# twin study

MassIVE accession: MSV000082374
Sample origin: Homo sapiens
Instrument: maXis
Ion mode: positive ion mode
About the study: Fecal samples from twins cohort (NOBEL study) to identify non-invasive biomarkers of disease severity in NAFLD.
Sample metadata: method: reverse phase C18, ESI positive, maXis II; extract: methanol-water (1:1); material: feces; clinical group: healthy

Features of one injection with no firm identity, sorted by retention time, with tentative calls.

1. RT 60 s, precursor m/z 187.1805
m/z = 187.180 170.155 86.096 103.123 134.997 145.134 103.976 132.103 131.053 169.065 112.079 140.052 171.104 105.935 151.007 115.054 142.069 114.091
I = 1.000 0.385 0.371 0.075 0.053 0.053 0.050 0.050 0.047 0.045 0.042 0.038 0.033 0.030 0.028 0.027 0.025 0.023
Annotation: Composition C10H23N2O+; not identified further. A better scan would help confirm this.

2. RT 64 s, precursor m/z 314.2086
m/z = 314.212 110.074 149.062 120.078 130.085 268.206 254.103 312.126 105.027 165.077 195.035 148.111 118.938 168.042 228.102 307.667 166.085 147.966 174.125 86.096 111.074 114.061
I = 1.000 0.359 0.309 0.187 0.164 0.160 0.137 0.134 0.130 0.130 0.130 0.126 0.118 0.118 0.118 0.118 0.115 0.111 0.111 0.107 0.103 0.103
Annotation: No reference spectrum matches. No confident formula. By mass alone: 148.111 C10H14N+, 86.096 C5H12N+. Commonly read as 86.096 (leucine or isoleucine immonium), though other structures fit.

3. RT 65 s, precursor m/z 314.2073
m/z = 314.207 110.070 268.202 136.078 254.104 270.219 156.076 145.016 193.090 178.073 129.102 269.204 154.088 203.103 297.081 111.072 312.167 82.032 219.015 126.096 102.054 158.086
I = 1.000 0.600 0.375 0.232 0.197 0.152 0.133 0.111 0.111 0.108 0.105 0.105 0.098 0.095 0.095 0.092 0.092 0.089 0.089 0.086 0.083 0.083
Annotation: Best ion formula, uncertain: C15H28N3O4+. A better scan would help confirm this.

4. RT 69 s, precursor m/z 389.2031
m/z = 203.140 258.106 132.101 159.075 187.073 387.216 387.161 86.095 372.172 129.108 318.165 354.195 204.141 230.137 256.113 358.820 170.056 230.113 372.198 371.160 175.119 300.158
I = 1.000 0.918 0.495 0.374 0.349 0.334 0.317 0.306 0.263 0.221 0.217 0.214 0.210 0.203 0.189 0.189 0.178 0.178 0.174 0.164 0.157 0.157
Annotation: Best ion formula, uncertain: C16H29N4O7+. Confidence 0.76.
Chance of each structure for C16H28N4O7 [M+H]+: CC(C)CC(NC(=O)C(C)NC(=O)C(C)NC(=O)C(N)CC(=O)O)C(=O)O (in silico), p=0.05 | CC(C)CC(NC(=O)C(C)NC(=O)C(CCC(=O)O)NC(=O)CN)C(=O)O (in silico), p=0.04 | CC(C)CC(NC(=O)C(C)NC(=O)C(CC(=O)O)NC(=O)C(C)N)C(=O)O (in silico), p=0.03 | not listed, p=0.88

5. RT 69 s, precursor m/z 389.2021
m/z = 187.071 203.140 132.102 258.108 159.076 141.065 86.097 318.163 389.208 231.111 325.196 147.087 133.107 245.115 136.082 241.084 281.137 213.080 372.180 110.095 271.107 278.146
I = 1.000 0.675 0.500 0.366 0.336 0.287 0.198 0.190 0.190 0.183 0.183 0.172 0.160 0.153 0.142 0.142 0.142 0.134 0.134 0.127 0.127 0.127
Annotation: Best ion formula, uncertain: C16H29N4O7+. Confidence 0.55.

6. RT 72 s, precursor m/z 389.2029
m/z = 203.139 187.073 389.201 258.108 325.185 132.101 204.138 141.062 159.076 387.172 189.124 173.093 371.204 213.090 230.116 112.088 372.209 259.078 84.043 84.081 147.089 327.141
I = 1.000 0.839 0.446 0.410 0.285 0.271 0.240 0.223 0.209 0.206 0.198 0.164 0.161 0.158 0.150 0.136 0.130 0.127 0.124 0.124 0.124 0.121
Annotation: Best ion formula, uncertain: C16H29N4O7+. A better scan would help confirm this. Confidence 0.75.

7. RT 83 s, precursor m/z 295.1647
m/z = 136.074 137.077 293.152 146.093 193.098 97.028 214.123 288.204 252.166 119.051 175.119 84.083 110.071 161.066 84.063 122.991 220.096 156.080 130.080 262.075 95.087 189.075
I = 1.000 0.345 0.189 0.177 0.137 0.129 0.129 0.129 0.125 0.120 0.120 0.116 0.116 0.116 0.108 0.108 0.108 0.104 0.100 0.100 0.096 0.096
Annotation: C15H23N2O4+; most likely C15H22N2O4 as [M+H]+. No structure assigned.

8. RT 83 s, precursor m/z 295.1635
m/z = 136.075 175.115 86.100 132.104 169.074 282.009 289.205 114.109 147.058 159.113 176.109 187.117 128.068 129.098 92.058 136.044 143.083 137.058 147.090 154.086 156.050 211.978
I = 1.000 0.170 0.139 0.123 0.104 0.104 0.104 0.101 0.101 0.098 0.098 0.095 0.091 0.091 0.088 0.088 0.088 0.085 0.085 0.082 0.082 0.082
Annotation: Best ion formula, uncertain: C15H23N2O4+. Likely class: Carboxylic acids and derivatives. Confidence 0.57.

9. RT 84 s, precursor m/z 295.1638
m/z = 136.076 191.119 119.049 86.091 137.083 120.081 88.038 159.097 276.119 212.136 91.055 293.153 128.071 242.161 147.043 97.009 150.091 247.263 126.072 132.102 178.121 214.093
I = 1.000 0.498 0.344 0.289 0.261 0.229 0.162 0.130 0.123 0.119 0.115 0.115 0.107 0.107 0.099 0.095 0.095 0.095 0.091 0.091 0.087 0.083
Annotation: [M+H]+ of C15H22N2O4; a weak lead is H-Tyr-Leu-OH, CC(C)CC(NC(=O)C(N)Cc1ccc(O)cc1)C(=O)O or something close to it.

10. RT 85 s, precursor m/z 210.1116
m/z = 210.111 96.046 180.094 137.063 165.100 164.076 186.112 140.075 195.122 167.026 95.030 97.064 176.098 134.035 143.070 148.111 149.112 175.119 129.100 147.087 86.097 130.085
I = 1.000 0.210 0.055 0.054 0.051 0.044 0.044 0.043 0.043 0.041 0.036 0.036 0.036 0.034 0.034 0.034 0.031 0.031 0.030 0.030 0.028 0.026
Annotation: Best ion formula, uncertain: C11H16NO3+. A better scan would help confirm this.

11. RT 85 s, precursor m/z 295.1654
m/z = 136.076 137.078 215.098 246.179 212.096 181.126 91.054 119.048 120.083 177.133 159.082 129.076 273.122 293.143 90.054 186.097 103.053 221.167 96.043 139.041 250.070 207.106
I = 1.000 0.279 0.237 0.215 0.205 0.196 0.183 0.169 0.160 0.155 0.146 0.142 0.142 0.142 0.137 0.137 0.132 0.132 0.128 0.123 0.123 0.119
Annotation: Best ion formula, uncertain: C15H23N2O4+.

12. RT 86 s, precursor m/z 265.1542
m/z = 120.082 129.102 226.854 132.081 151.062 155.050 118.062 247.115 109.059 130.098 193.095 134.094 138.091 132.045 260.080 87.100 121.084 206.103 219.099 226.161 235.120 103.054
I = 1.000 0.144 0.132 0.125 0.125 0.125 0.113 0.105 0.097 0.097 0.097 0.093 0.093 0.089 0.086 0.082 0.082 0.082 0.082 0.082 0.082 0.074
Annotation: C14H21N2O3+; most likely C14H20N2O3 as [M+H]+. No structure assigned. Some main peaks are unassigned, so the spectrum may be mixed.

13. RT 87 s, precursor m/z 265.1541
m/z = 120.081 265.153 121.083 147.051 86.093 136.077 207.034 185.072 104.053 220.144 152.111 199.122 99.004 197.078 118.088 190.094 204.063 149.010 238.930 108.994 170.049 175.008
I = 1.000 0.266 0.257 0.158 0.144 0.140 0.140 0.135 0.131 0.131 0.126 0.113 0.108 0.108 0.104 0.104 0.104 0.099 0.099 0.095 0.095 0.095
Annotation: [M+H]+ of C14H20N2O3; a weak lead is Phenylalanylvaline, CC(C)C(NC(=O)C(N)Cc1ccccc1)C(=O)O or something close to it.

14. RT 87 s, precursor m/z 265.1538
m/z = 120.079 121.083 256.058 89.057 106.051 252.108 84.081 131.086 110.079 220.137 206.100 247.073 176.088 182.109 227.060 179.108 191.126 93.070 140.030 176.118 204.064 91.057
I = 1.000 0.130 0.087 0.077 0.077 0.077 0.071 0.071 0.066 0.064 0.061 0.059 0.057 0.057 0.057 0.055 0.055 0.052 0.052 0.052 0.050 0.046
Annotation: Composition C14H21N2O3+; not identified further.

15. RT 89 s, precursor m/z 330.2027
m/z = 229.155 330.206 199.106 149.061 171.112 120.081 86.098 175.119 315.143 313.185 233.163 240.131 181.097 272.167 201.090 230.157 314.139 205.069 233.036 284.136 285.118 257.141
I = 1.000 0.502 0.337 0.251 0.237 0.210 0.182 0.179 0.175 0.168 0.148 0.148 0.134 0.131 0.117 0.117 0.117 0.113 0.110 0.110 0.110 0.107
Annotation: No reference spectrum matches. No confident formula. By mass alone: 120.081 C8H10N+. Commonly read as 120.081 (phenylalanine immonium), though other structures fit.
